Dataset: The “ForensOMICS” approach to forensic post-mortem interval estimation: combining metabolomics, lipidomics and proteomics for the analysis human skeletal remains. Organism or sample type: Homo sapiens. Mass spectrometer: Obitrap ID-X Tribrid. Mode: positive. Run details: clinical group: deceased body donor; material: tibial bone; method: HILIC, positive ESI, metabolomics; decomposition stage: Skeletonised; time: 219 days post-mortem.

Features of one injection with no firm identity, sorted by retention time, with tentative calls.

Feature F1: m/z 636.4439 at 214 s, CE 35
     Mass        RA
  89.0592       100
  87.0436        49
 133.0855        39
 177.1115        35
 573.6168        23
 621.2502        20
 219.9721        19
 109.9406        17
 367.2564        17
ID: Formula candidates: C36H62NO8+ (score 0.42, explains 57%). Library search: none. The spectrum may be mixed.

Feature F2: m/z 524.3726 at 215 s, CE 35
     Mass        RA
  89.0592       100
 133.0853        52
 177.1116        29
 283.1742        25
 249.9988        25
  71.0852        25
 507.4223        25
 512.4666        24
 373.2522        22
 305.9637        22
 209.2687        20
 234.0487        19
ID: Formula: undetermined. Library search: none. The spectrum may be mixed.

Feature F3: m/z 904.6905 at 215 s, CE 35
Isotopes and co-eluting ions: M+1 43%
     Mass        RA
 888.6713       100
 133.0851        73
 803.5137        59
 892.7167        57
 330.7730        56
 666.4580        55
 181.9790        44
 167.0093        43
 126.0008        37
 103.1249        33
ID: Tentative composition C46H98NO15+. A better scan would help confirm this. Much of the strong signal is not assigned to this ion.

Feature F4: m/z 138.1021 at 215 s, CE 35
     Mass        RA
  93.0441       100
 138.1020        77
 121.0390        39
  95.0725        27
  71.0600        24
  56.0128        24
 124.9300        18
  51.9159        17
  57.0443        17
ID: Likely formula C7H11N3 ([M+H]+, ion C7H12N3+). Estimated probability 0.71. The spectrum may be mixed.
Candidates, with the chance of each: 0.12 N,N-dimethyl-1H-pyrrole-2-carboximidamide, CN(C)C(=N)c1ccc[nH]1 as [M+H]+; 0.05 1-ethylpyridin-1-ium-2,6-diamine, CC[n+]1c(N)cccc1N as [M]+; 0.03 N-methyl-N-[(E)-1H-pyrrol-2-ylmethylideneamino]methanamine, CN(C)N=Cc1ccc[nH]1 as [M+H]+; 0.80 something else
Annotated peaks: 57.0443 C2H5N2+ (C5H7N lost); 71.0600 C3H7N2+ (C4H5N lost); 93.0441 C5H5N2+ (C2H7N lost); 138.1020 C7H12N3+ (precursor)

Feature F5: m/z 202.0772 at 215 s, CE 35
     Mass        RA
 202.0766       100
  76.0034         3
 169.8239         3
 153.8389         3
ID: Likely inorganic or metal-containing ion. A better scan would help confirm this. Estimated probability 0.78.

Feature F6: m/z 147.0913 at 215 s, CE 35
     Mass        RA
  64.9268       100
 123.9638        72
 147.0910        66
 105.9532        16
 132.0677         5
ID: Likely inorganic or metal-containing ion. A better scan would help confirm this. Estimated probability 0.78. The spectrum may be mixed.

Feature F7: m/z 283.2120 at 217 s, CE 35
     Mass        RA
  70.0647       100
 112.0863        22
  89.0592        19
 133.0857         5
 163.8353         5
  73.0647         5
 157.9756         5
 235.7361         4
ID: Formula candidates: C14H27N4O2+ (score 0.85, explains 71%). Under C14H27N4O2+: fragment formulas: 112.0863 C5H10N3+, 73.0647 C4H9O+, 70.0647 C4H8N+. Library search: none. The spectrum may be mixed.

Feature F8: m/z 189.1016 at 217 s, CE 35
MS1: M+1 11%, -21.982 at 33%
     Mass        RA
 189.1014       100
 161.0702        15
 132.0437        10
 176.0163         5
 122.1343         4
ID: Likely formula C11H12N2O ([M+H]+, ion C11H13N2O+). Estimated probability 0.78.
Candidates, with the chance of each: 0.07 1-(azetidin-1-yl)-3H-indol-2-one, O=C1Cc2ccccc2N1N1CCC1 as [M+H]+; 0.03 4-ethoxy-2-methylcinnolin-2-ium, CCOc1c[n+](C)nc2ccccc12 as [M]+; 0.90 something else
Annotated peaks: 132.0437 C8H6NO+ (C3H7N lost); 161.0702 C9H9N2O+ (C2H4 lost); 189.1014 C11H13N2O+ (precursor)

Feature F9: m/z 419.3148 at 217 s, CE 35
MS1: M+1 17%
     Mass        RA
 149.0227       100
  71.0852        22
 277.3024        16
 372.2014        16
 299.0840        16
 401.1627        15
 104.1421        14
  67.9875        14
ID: The ion is C26H43O4+. Likely class: Benzene and substituted derivatives. A better scan would help confirm this. Estimated probability 0.98.
Candidates for C26H42O4 [M+H]+, with the chance of each: 0.27 Diisononyl phthalate, CC(C)CCCCCCOC(=O)c1ccccc1C(=O)OCCCCCCC(C)C; 0.04 Maxacalcitol, C=C1C(=CC=C2CCCC3(C)C2CCC3C(C)OCCC(C)(C)O)CC(O)CC1O; 0.04 Octyl decyl phthalate, CCCCCCCCCCOC(=O)c1ccccc1C(=O)OCCCCCCCC; 0.03 CC(C)CCCCCCCCCCCOC(=O)c1ccccc1C(=O)OCC(C)C; 0.62 something else
Annotated peaks: 71.0852 C5H11+; 149.0227 C8H5O3+

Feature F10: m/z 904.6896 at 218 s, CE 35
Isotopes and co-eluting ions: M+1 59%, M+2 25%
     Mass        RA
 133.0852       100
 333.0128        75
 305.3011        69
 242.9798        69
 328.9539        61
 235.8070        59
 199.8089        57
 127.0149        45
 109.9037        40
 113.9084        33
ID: Tentative composition C46H98NO15+. A better scan would help confirm this. Much of the strong signal is not assigned to this ion.

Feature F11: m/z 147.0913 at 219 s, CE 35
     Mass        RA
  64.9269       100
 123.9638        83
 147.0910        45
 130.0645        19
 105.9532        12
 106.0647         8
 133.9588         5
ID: Likely inorganic or metal-containing ion. Estimated probability 0.80. The spectrum may be mixed.

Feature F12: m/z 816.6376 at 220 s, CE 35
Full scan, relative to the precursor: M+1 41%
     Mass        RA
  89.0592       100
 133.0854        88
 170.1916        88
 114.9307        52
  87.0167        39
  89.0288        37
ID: Tentative composition C42H90NO13+.

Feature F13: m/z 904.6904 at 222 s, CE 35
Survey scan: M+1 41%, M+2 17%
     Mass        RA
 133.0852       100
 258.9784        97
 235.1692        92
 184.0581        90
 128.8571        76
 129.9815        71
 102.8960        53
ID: Tentative composition C46H98NO15+. A better scan would help confirm this.

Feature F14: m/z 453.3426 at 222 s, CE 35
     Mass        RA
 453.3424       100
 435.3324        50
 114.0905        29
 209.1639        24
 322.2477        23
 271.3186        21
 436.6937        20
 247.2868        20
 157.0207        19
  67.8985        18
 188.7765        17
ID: The ion is C24H45N4O4+. A better scan would help confirm this. The spectrum may be mixed.

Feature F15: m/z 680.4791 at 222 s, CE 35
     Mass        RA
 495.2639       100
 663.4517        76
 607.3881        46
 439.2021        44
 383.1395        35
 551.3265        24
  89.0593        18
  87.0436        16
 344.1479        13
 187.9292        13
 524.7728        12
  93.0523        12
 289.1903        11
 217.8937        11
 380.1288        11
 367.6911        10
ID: Likely formula C42H63O4P ([M+NH4]+, ion C42H67NO4P+). Estimated probability 0.85. The spectrum may be mixed.
Candidates for C42H63O4P [M+NH4]+, with the chance of each: 0.30 Tris(2,4-di-tert-butylphenyl)phosphate, CC(C)(C)c1ccc(OP(=O)(Oc2ccc(C(C)(C)C)cc2C(C)(C)C)Oc2ccc(C(C)(C)C)cc2C(C)(C)C)c(C(C)(C)C)c1; 0.70 something else
Annotated peaks: 289.1903 C15H30O3P+; 383.1395 C22H24O4P+; 439.2021 C26H32O4P+; 495.2639 C30H40O4P+; 551.3265 C34H48O4P+; 607.3881 C38H56O4P+ (C4H11N lost); 663.4517 C42H64O4P+ (NH3 lost)

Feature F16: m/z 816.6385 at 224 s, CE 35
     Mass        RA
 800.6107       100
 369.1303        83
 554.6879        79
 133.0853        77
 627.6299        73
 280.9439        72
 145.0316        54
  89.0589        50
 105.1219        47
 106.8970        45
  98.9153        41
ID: Tentative composition C42H90NO13+. A better scan would help confirm this.
